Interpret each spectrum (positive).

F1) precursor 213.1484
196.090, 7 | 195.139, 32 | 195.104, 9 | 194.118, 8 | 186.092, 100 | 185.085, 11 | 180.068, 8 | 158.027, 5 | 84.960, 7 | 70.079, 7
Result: Ion C12H21O3+, likely [M+H]+ of C12H20O3; structure open. Some main peaks are unassigned, so the spectrum may be mixed.

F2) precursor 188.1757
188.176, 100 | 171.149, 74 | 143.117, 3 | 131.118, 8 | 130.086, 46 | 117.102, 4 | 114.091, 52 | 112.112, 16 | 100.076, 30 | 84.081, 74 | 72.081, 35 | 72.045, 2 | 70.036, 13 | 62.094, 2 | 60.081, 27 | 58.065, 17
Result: [M+H]+ of C9H21N3O, probably N1-Acetylspermidine, CC(=O)NCCCNCCCCN. Class: Carboximidic acids and derivatives. Confidence 0.87.
Chance of each structure for C9H21N3O [M+H]+: N1-Acetylspermidine, CC(=O)NCCCNCCCCN, p=0.87; none of these, p=0.13
Annotated peaks: 188.176 = precursor; 171.149 = C9H19N2O+ loss of NH3; 143.117 = C7H15N2O+ loss of C2H7N; 131.118 = C6H15N2O+ loss of C3H7N; 117.102 = C5H13N2O+ loss of C4H9N; 114.091 = C6H12NO+ loss of C3H10N2; 112.112 = C7H14N+ loss of C2H8N2O; 100.076 = C5H10NO+ loss of C4H12N2; 84.081 = C5H10N+; 72.081 = C4H10N+; 60.081 = C3H10N+; 58.065 = C3H8N+

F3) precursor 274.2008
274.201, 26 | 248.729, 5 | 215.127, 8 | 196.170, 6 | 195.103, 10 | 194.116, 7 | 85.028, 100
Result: Ion formula probably C14H28NO4+. Confidence 0.74.
Annotated peaks: 274.201 = precursor; 215.127 = C11H19O4+ loss of C3H9N; 196.170 = C12H22NO+ loss of C2H6O3; 85.028 = C4H5O2+

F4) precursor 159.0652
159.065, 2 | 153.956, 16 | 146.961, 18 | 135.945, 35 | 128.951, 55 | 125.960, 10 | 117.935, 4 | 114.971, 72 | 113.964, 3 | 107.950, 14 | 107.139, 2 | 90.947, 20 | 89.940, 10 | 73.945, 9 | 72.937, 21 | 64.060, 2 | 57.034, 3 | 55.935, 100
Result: Likely inorganic or metal-containing ion. Confidence 0.80.

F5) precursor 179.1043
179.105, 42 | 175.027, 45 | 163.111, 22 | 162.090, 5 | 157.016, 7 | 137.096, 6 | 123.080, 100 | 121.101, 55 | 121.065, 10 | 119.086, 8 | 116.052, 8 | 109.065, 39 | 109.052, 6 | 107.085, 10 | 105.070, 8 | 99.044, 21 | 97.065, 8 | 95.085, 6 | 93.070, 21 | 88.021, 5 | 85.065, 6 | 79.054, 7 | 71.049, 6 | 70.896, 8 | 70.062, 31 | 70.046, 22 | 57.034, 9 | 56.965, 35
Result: Small ions: 137.096 C9H13O+, 121.065 C8H9O+, 109.065 C7H9O+, 107.085 C8H11+, 105.070 C8H9+, 97.065 C6H9O+, 95.085 C7H11+, 85.065 C5H9O+, 57.034 C3H5O+.

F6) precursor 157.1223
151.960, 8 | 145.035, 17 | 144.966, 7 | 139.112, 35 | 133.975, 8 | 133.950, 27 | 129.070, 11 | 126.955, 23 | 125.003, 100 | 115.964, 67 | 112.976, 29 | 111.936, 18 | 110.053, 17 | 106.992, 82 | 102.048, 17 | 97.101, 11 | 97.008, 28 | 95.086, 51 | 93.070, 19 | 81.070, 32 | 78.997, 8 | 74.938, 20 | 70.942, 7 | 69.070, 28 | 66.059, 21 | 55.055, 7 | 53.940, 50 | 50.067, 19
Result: Ion C9H17O2+, likely [M+H]+ of C9H16O2; structure open. Some main peaks are unassigned, so the spectrum may be mixed.

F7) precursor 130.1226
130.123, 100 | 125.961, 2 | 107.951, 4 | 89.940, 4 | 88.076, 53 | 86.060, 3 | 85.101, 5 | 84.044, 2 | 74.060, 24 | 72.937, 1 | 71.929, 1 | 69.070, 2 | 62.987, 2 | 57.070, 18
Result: [M+H]+ of C7H15NO; best candidate, uncertain: Heptanamide, CCCCCCC(N)=O. Class: Fatty Acyls. Confidence 0.53.
Chance of each structure for C7H15NO [M+H]+: Heptanamide, CCCCCCC(N)=O, p=0.53; none of these, p=0.47
Annotated peaks: 130.123 = precursor; 88.076 = C4H10NO+ loss of C3H6; 86.060 = C4H8NO+ loss of C3H8; 85.101 = C6H13+ loss of CH3NO; 74.060 = C3H8NO+ loss of C4H8; 69.070 = C5H9+ loss of C2H7NO; 57.070 = C4H9+ loss of C3H7NO

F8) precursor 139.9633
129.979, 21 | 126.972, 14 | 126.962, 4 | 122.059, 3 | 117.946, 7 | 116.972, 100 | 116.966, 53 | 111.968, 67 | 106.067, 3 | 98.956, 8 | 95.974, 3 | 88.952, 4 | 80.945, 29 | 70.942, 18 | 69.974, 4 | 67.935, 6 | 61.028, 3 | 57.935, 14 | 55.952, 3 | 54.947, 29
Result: Likely inorganic or metal-containing ion. Confidence 0.80.

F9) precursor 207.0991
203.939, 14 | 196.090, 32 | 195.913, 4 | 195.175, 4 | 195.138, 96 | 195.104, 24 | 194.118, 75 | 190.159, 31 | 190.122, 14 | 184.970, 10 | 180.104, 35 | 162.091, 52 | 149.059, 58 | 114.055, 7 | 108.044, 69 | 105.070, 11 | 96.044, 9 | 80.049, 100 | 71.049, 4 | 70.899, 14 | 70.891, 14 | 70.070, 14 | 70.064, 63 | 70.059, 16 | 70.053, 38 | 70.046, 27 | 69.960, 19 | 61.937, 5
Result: Small ions: 114.055 C5H8NO2+.

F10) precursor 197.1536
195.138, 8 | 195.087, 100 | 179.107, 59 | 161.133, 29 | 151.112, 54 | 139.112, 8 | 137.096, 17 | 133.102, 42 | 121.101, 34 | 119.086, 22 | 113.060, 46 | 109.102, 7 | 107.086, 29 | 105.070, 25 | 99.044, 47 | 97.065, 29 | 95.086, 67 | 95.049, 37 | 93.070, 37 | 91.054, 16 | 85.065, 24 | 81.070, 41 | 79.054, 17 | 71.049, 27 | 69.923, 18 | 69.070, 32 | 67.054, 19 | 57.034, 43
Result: The ion is C12H21O2+. Confidence 1.00.
Annotated peaks: 161.133 = C12H17+ loss of 2 H2O; 151.112 = C10H15O+ loss of C2H6O; 139.112 = C9H15O+ loss of C3H6O; 137.096 = C9H13O+ loss of C3H8O; 133.102 = C10H13+ loss of C2H8O2; 121.101 = C9H13+ loss of C3H8O2; 119.086 = C9H11+ loss of C3H10O2; 113.060 = C6H9O2+ loss of C6H12; 109.102 = C8H13+ loss of C4H8O2; 107.086 = C8H11+ loss of C4H10O2; 105.070 = C8H9+ loss of C4H12O2; 99.044 = C5H7O2+ loss of C7H14; 97.065 = C6H9O+; 95.086 = C7H11+; 95.049 = C6H7O+; 93.070 = C7H9+; 91.054 = C7H7+; 85.065 = C5H9O+; 81.070 = C6H9+; 79.054 = C6H7+; 71.049 = C4H7O+; 69.070 = C5H9+; 67.054 = C5H7+; 57.034 = C3H5O+

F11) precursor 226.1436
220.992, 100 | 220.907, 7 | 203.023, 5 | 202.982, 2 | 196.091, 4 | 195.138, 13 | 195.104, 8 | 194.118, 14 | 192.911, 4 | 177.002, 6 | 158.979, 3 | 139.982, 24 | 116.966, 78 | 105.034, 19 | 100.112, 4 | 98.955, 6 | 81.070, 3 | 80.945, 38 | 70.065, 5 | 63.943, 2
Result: Ion formula probably C12H20NO3+. Some main peaks are unassigned, so the spectrum may be mixed.

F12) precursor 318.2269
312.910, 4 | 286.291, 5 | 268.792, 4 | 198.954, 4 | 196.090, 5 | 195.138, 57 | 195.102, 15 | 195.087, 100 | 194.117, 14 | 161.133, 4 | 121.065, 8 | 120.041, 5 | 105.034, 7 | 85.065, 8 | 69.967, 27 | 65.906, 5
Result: Small ions: 85.065 C5H9O+.

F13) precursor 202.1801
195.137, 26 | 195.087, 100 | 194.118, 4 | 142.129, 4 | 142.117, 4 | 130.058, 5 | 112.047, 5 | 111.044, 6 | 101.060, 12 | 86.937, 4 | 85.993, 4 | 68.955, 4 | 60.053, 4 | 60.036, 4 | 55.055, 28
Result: Ion formula probably C11H24NO2+. Some main peaks are unassigned, so the spectrum may be mixed.

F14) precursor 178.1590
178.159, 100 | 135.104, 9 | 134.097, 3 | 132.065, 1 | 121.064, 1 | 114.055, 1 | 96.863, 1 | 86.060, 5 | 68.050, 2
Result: Ion C12H20N+, likely [M+H]+ of C12H19N; structure open. Confidence 0.85.
Annotated peaks: 178.159 = precursor; 135.104 = C9H13N+•; 134.097 = C9H12N+ loss of C3H8; 68.050 = C4H6N+

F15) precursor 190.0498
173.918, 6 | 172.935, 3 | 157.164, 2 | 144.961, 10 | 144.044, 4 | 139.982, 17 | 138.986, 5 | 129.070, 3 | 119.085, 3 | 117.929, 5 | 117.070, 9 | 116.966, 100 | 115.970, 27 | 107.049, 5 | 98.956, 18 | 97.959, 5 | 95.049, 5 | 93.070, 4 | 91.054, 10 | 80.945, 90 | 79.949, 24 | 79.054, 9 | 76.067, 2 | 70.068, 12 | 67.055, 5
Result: Small ions: 107.049 C7H7O+, 91.054 C7H7+, 79.054 C6H7+, 67.055 C5H7+.
